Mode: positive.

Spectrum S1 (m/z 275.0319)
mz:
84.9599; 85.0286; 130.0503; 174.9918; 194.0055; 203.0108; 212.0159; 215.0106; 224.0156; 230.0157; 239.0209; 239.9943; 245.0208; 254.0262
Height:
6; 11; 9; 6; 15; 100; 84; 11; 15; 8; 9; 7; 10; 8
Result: Losses from the precursor: C2H4O2 to 215.0106. By mass alone: 130.0503 C5H8NO3+, 85.0286 C4H5O2+. Eluted at 0.5 min.

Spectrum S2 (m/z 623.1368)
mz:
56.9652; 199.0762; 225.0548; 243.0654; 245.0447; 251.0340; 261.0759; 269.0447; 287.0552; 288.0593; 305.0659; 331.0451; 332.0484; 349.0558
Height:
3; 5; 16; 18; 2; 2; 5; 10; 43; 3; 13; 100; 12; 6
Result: Candidate ion formulas, none certain: C29H28NaO14+ (score 0.32, explains 93%). Eluted at 0.5 min.

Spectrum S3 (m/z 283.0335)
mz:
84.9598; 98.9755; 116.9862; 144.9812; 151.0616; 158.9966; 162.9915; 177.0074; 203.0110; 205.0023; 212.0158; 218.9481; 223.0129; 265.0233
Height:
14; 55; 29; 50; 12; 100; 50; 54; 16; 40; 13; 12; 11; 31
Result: Reads as metal adduct ion. Eluted at 0.5 min.

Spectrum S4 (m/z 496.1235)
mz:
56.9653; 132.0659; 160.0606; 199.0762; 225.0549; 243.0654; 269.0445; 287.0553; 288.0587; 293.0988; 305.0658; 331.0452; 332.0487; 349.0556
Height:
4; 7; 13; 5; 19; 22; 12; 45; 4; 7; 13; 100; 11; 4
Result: Candidate ion formulas, none certain: C17H26N3O12S+ (score 0.30, explains 95%). By mass alone: 132.0659 C5H10NO3+. Eluted at 0.5 min.

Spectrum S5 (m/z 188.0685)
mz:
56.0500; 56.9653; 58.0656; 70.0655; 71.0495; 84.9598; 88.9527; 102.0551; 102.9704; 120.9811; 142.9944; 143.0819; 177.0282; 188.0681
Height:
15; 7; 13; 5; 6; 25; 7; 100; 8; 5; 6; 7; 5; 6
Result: Tentatively Phenylalanine, NC(Cc1ccccc1)C(=O)O (C9H11NO2, [M+Na]+). Another ion of the same compound would help confirm this. Eluted at 0.6 min.
Assigned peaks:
- 56.0500 = C3H6N+
- 58.0656 = C3H8N+
- 70.0655 = C4H8N+
- 71.0495 = C4H7O+
- 102.0551 = C4H8NO2+
- 188.0681 = precursor

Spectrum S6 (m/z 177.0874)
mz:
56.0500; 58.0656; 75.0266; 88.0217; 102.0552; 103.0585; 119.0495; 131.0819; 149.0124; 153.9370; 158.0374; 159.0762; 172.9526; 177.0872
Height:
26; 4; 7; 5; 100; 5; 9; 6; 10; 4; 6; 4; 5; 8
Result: Tentatively Ethylenediaminediacetic acid, O=C(O)CNCCNCC(=O)O (C6H12N2O4, [M+H]+). Likely class: Carboxylic acids and derivatives. A better scan would help confirm this. Eluted at 0.7 min.
Assigned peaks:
- 56.0500 = C3H6N+
- 102.0552 = C4H8NO2+
- 131.0819 = C5H11N2O2+
- 177.0872 = precursor
Structure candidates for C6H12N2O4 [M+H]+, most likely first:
- Ethylenediaminediacetic acid, O=C(O)CNCCNCC(=O)O (55%)
- 2-[2-aminoethyl(carboxymethyl)amino]acetic acid, NCCN(CC(=O)O)CC(=O)O (10%)
- something else (35%)

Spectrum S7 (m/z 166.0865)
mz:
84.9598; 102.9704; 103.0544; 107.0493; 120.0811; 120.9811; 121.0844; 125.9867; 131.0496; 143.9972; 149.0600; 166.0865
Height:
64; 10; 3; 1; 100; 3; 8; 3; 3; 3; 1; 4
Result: Likely Phenylalanine, NC(Cc1ccccc1)C(=O)O (C9H11NO2, [M+H]+). Eluted at 0.7 min.
Assigned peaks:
- 120.0811 = C8H10N+ phenylalanine immonium
- 166.0865 = precursor
Structure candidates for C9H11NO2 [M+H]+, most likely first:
- Phenylalanine, NC(Cc1ccccc1)C(=O)O (84%)
- something else (16%)

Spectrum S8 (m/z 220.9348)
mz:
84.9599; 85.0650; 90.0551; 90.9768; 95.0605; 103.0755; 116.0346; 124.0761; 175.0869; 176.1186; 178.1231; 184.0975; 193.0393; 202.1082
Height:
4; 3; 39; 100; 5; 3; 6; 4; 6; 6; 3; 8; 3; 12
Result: Reads as inorganic or metal-containing ion. A better scan would help confirm this. Eluted at 0.7 min.

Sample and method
Organism or sample type: Mus musculus
MS platform: Q Exactive
Study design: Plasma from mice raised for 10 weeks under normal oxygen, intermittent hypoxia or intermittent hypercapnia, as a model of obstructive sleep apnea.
Material: blood plasma
Time: 10 weeks
Dataset: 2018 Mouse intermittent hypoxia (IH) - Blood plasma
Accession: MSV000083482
